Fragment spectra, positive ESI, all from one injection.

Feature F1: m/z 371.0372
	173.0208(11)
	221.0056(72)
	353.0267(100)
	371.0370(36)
Tentative composition C16H12NaO9+. Elutes at 170 s.

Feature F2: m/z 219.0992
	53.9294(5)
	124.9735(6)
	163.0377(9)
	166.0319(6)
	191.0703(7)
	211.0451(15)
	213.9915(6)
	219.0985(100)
Ion formula C11H16NaO3+; adduct and structure open. A better scan would help confirm this. Elutes at 168 s.

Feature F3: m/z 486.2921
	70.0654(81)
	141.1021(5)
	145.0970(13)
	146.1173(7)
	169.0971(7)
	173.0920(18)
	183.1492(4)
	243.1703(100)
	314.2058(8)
C22H40N5O7+; most likely C22H39N5O7 as [M+H]+. No structure assigned. Elutes at 169 s.
Possible structures for C22H39N5O7 [M+H]+ (probability): CCC(C)C(NC(=O)C1CCCN1C(=O)C(CC(=O)O)NC(=O)C(N)CCCCN)C(=O)OC (in silico): 11%; CCC(C)C(NC(=O)C(N)CO)C(=O)NC(C(=O)N1CCCC1C(=O)NCC(=O)O)C(C)CC (in silico): 3%; not listed: 86%

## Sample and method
Source given for the study: environmental samples
Acquired on: Q Exactive
Method: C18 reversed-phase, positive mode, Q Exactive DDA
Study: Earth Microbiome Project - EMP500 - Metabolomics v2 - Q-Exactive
